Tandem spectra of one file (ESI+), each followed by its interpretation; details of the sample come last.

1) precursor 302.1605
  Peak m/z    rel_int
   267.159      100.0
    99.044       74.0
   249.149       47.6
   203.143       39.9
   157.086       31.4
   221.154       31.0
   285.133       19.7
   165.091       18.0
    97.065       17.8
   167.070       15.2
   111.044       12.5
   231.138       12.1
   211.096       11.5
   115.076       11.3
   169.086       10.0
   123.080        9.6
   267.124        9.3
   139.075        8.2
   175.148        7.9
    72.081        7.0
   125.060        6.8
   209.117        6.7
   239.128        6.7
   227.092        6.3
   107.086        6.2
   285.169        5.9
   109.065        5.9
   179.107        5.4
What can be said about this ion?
Best ion formula, uncertain: C14H24NO6+. This scan alone may not settle the call. Retention 269 s.

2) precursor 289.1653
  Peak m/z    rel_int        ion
    97.065      100.0   C6H9O+
   155.107       37.9 C9H15O2+
   111.081       35.6  C7H11O+
   123.080       24.9  C8H11O+
   271.132       24.6
    69.045       24.0
    99.044       22.2  C5H7O2+
    93.070       21.6    C7H9+
    71.049       20.7   C4H7O+
   229.123       19.8
   271.099       19.7
   243.138       19.6
    95.086       18.8   C7H11+
   109.102       18.5   C8H13+
   113.060       16.5  C6H9O2+
   101.060       15.3  C5H9O2+
   271.170       14.6
   254.146       14.4
   201.127       14.2
    69.070       14.2    C5H9+
   225.068       13.8
   109.065       13.7   C7H9O+
   115.076       13.3 C6H11O2+
   107.086       12.3   C8H11+
   187.112       12.3 C13H15O+
   272.120       12.0
   119.086       11.3   C9H11+
   173.096       11.1 C12H13O+
What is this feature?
Best ion formula, uncertain: C14H25O6+. Retention 278 s.

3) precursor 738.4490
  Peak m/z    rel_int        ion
   133.086      100.0 C6H13O3+
   103.039       94.1  C4H7O3+
   177.112       37.0 C8H17O4+
   131.070       15.3 C6H11O3+
   221.139       15.3 C10H21O5+
   102.068       10.8
   117.091       10.6 C6H13O2+
   199.125        9.3
   147.066        8.9 C6H11O4+
   124.081        8.5
   175.097        8.1 C8H15O4+
   103.075        6.4 C5H11O2+
   155.098        6.4
   235.119        6.1 C10H19O6+
   113.060        6.0  C6H9O2+
   283.175        4.2 C12H27O7+
   146.094        4.2
   243.151        3.8
   191.091        3.7
   265.165        3.4
   219.123        3.0
   163.097        2.9
   168.107        2.8
   353.217        2.6
   115.075        2.6
   121.086        2.5
   738.449        2.4 precursor
   111.073        2.2
What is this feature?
C32H68NO17+; most likely C32H64O17 as [M+NH4]+. No structure assigned. Retention 265 s.
Candidates, with the chance of each: 7% CCOC(=O)COCCOCCOCCOCCOCCOCCOCCOCCOCCOCCOCCOCCOCCOCCO as [M+NH4]+ (in silico); 4% CC(=O)OCCOCCOCCOCCOCCOCCOCCOCCOCCOCCOCCOCCOCCOCCOCCO as [M+NH4]+; 4% NOCCOCCOCCOCCOCCOCCOCCOCCOCCOCCOCCOCCOCCOCCOCCOCCO as [M+H]+; 85% not listed

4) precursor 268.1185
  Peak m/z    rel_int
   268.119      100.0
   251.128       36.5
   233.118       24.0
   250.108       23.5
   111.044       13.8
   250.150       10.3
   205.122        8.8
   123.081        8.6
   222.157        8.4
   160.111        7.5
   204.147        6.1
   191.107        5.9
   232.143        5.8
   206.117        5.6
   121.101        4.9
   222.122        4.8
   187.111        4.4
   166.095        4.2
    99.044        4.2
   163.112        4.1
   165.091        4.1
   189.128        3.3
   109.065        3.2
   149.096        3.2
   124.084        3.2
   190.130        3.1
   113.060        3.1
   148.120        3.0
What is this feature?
Best ion formula, uncertain: C13H18NO5+. Retention 272 s.

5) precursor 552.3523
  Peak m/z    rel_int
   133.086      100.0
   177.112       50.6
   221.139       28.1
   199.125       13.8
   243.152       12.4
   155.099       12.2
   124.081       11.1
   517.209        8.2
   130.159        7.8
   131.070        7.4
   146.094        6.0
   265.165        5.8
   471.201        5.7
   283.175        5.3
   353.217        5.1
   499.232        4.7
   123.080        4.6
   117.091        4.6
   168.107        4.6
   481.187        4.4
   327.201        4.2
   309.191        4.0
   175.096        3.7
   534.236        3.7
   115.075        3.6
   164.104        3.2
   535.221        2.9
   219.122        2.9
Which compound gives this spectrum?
Low-mass fragments fit 133.086 C6H13O3+, 131.070 C6H11O3+, 130.159 C8H20N+. Often a marker: 133.086 (polyethylene glycol unit); isomers are possible. No confident formula. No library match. Retention 269 s.

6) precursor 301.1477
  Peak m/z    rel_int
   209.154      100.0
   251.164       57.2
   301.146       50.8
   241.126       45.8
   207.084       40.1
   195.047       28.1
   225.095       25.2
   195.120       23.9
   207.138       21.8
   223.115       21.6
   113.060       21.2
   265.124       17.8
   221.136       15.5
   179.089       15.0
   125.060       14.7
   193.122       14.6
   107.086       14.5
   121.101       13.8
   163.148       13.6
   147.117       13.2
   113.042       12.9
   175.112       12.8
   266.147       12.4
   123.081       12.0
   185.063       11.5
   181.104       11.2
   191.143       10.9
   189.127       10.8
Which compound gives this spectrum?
Neutral losses: C2H4O2 to 241.126. Ranked ion formulas (unconfirmed): C15H25O4S+ (score 0.88, explains 90%). Under C15H25O4S+: main product ions: 251.164 C15H23O3+, 241.126 C13H21O2S+, 225.095 C12H17O2S+, 223.115 C13H19OS+, 209.154 C13H21O2+, 207.138 C13H19O2+, 207.084 C12H15OS+, 195.120 C12H19S+, 193.122 C12H17O2+, 191.143 C13H19O+, 189.127 C13H17O+, 185.063 C9H13O2S+, 181.104 C11H17S+, 179.089 C11H15S+, 175.112 C12H15O+, 163.148 C12H19+, 147.117 C11H15+, 125.060 C7H9O2+, 123.081 C8H11O+, 121.101 C9H13+, 113.060 C6H9O2+, 113.042 C6H9S+, 107.086 C8H11+. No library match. Retention 277 s.

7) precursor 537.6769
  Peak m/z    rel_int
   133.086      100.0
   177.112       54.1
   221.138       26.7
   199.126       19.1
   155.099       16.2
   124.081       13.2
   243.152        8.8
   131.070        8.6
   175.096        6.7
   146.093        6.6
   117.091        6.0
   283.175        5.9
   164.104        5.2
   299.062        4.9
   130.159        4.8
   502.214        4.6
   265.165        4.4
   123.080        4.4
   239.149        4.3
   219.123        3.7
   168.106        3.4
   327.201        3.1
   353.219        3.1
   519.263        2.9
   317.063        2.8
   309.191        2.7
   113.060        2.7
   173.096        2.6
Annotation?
Low-mass fragments fit 133.086 C6H13O3+, 117.091 C6H13O2+. Often a marker: 133.086 (polyethylene glycol unit); isomers are possible. No confident formula. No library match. Retention 268 s.

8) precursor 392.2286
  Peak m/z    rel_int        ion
    97.065      100.0   C6H9O+
   115.076       50.0 C6H11O2+
    99.044       30.1  C5H7O2+
   113.060       28.9  C6H9O2+
   101.060       28.3  C5H9O2+
   123.081       26.9  C8H11O+
   109.065       26.6   C7H9O+
    74.096       26.4
   155.107       25.3 C9H15O2+
    95.086       24.3   C7H11+
   169.086       20.7 C9H13O3+
   111.081       20.2  C7H11O+
   125.060       19.8  C7H9O2+
   137.096       16.9  C9H13O+
   109.101       16.8   C8H13+
   130.159       15.9
   149.023       14.8  C8H5O3+
   127.076       13.7 C7H11O2+
   111.044       13.7  C6H7O2+
    71.049       13.3   C4H7O+
    69.070       12.0    C5H9+
   131.070       11.9 C6H11O3+
   165.091       11.5 C10H13O2+
   107.086       10.8   C8H11+
    85.029       10.7  C4H5O2+
    59.049       10.3   C3H7O+
   121.102       10.1   C9H13+
   157.086       10.1 C8H13O3+
Which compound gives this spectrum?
Best ion formula, uncertain: C18H34NO8+. Retention 277 s.

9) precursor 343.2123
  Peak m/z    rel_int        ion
   165.091      100.0 C10H13O2+
   211.096       91.7 C11H15O4+
   179.107       70.6 C11H15O2+
   251.128       70.3
   193.086       65.7
   139.075       57.0 C8H11O2+
   205.122       56.7
   307.190       56.5 C18H27O4+
   325.202       55.5 C18H29O5+
   217.159       54.4 C15H21O+
   267.159       45.7 C15H23O4+
   263.164       43.0 C16H23O3+
   245.154       42.5 C16H21O2+
   123.081       40.8  C8H11O+
   233.118       38.1
   137.132       36.0  C10H17+
   195.138       35.1 C12H19O2+
    97.065       34.9   C6H9O+
   149.096       34.9 C10H13O+
   285.170       34.4 C15H25O5+
   249.148       33.0 C15H21O3+
   221.153       32.8 C14H21O2+
    95.086       32.6   C7H11+
   269.139       31.7 C14H21O5+
   109.065       31.6   C7H9O+
   107.086       30.3   C8H11+
    93.070       27.9    C7H9+
   203.143       27.7
Which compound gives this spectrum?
C18H31O6+; most likely C18H30O6 as [M+H]+. No structure assigned. Retention 269 s.

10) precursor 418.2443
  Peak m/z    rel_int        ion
   130.159      100.0
    97.065       21.5   C6H9O+
    74.097       21.1
   115.076       16.6 C6H11O2+
   169.086       12.6 C9H13O3+
   123.080       11.2  C8H11O+
   109.065        9.8   C7H9O+
    99.044        9.8  C5H7O2+
   125.060        8.4  C7H9O2+
   113.060        8.4  C6H9O2+
   101.060        7.5  C5H9O2+
    95.086        6.2   C7H11+
   111.081        5.5  C7H11O+
   139.075        5.3 C8H11O2+
   137.096        5.1  C9H13O+
   127.076        5.1 C7H11O2+
   383.212        4.9
   165.091        4.8 C10H13O2+
   111.044        4.8  C6H7O2+
   153.091        4.5 C9H13O2+
   179.107        4.1 C11H15O2+
   183.102        3.9
   121.102        3.8
   143.070        3.7
   157.086        3.7
    95.049        3.2
   383.166        3.2
   107.086        3.1
Identity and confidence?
Best ion formula, uncertain: C20H36NO8+. Retention 277 s.

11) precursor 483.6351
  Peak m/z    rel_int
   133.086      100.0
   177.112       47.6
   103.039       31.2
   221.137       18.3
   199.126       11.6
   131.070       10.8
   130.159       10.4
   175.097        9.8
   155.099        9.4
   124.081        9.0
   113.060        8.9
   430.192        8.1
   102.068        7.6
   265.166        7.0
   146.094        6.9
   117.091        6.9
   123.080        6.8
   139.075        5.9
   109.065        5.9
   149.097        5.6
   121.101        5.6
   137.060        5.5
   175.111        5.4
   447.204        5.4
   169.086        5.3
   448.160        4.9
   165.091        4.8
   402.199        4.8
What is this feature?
Low-mass fragments fit 149.097 C10H13O+, 137.060 C8H9O2+, 133.086 C6H13O3+, 131.070 C6H11O3+, 130.159 C8H20N+, 121.101 C9H13+, 117.091 C6H13O2+, 113.060 C6H9O2+, 109.065 C7H9O+, 103.039 C4H7O3+. Often a marker: 133.086 (polyethylene glycol unit); isomers are possible. No confident formula. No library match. Retention 266 s.

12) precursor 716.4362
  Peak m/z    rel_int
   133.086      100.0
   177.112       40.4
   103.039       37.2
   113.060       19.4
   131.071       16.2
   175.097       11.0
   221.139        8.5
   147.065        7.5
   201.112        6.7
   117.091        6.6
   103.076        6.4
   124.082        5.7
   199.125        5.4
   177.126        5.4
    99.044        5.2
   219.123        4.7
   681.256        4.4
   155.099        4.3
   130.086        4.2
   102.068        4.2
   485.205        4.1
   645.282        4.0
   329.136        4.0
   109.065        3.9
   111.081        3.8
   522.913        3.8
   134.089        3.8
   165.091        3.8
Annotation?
Low-mass fragments fit 133.086 C6H13O3+, 131.071 C6H11O3+, 117.091 C6H13O2+, 113.060 C6H9O2+, 103.076 C5H11O2+, 103.039 C4H7O3+, 99.044 C5H7O2+. Often a marker: 133.086 (polyethylene glycol unit); isomers are possible. No confident formula. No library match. Retention 266 s.

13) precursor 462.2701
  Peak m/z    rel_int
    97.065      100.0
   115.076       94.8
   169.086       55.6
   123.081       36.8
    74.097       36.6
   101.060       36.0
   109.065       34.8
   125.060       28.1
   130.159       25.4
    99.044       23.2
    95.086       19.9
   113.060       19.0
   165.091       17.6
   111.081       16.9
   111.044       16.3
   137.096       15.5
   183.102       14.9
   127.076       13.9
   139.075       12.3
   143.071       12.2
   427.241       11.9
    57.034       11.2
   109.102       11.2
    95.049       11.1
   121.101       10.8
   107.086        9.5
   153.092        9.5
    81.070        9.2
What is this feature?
Ranked ion formulas (unconfirmed): C22H40NO9+ (score 0.76, explains 100%); C26H40NO4S+ (score 0.10, explains 100%). Under C22H40NO9+: main product ions: 183.102 C10H15O3+, 169.086 C9H13O3+, 165.091 C10H13O2+, 153.092 C9H13O2+, 143.071 C7H11O3+, 139.075 C8H11O2+, 137.096 C9H13O+, 127.076 C7H11O2+, 125.060 C7H9O2+, 123.081 C8H11O+, 121.101 C9H13+, 115.076 C6H11O2+, 113.060 C6H9O2+, 111.081 C7H11O+, 111.044 C6H7O2+, 109.102 C8H13+, 109.065 C7H9O+, 107.086 C8H11+, 101.060 C5H9O2+, 99.044 C5H7O2+, 97.065 C6H9O+, 95.086 C7H11+, 95.049 C6H7O+, 81.070 C6H9+, 57.034 C3H5O+. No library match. Retention 275 s.

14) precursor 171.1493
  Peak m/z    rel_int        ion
   171.149      100.0 precursor
    89.071       59.3 C3H9N2O+
    72.044       32.1  C3H6NO+
   130.159       17.4
    83.086        9.3   C6H11+
   111.081        3.8  C7H11O+
    55.054        3.3    C4H7+
   125.096        2.3
    57.070        1.2
Annotation?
Tentatively 3-Cyclohexyl-1,1-dimethylurea, CN(C)C(=O)NC1CCCCC1 (C9H18N2O, [M+H]+). Retention 271 s.
Candidates for C9H18N2O [M+H]+, with the chance of each: 53% 3-Cyclohexyl-1,1-dimethylurea, CN(C)C(=O)NC1CCCCC1; 47% not listed

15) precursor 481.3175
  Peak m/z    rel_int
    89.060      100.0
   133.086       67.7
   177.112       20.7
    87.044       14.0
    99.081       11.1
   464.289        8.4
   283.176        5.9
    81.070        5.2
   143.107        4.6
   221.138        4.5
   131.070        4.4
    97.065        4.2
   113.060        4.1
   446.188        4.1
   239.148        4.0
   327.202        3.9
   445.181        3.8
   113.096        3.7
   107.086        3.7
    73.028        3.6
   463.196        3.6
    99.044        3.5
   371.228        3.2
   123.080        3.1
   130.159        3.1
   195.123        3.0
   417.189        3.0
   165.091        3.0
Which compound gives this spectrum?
Ranked ion formulas (unconfirmed): C27H45O7+ (score 0.87, explains 86%). Under C27H45O7+: fragment formulas: 283.176 C12H27O7+, 239.148 C10H23O6+, 143.107 C8H15O2+, 131.070 C6H11O3+, 113.060 C6H9O2+, 99.081 C6H11O+, 97.065 C6H9O+, 87.044 C4H7O2+, 81.070 C6H9+. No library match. Retention 266 s.

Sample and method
Source given for the study: Cyanobacteria
Instrument: Q Exactive
Study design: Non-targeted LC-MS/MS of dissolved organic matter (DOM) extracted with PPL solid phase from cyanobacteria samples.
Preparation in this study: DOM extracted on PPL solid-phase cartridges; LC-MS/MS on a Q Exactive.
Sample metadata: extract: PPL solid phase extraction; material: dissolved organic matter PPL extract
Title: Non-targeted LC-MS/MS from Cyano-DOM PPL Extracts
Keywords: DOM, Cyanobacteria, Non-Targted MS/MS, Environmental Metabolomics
